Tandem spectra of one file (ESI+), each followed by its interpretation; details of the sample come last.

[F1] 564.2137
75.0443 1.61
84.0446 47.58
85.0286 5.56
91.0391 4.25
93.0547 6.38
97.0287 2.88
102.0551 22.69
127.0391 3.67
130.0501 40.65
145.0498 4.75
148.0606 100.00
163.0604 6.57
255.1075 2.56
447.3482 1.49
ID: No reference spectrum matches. No confident formula. Fragments with one fitting formula: 130.0501 C5H8NO3+, 102.0551 C4H8NO2+, 93.0547 C3H9O3+, 85.0286 C4H5O2+, 84.0446 C4H6NO+. Commonly read as 84.0446 (glutamate or glutamine fragment), though other structures fit. It comes off at 78 s.

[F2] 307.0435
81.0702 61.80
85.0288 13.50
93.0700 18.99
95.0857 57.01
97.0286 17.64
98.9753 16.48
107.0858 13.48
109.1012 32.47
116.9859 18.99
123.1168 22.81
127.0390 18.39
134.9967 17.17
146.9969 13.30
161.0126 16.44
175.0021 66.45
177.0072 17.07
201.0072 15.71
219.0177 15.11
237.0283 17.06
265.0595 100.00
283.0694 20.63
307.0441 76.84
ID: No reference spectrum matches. No confident formula. Precursor loses C5H8O4 to 175.0021. Fragments with one fitting formula: 127.0390 C6H7O3+, 97.0286 C5H5O2+, 95.0857 C7H11+, 93.0700 C7H9+, 85.0288 C4H5O2+, 81.0702 C6H9+. It comes off at 78 s.

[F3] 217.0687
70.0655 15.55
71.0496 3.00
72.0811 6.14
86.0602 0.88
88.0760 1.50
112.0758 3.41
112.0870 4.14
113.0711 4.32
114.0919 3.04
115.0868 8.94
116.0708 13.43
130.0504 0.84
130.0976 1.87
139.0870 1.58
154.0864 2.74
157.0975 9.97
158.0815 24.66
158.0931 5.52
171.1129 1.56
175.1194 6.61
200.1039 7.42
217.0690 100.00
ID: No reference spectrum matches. No confident formula. Fragments with one fitting formula: 113.0711 C5H9N2O+, 112.0758 C6H10NO+, 71.0496 C4H7O+, 70.0655 C4H8N+. Commonly read as 70.0655 (proline immonium), though other structures fit. It comes off at 75 s.

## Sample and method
Study organism: Solanum lycopersicum
Acquired on: Q Exactive
Method: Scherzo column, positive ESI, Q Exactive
Extract: methanol-water (1:1)
Project: Tomato Endophyte Positive Mode
Accession: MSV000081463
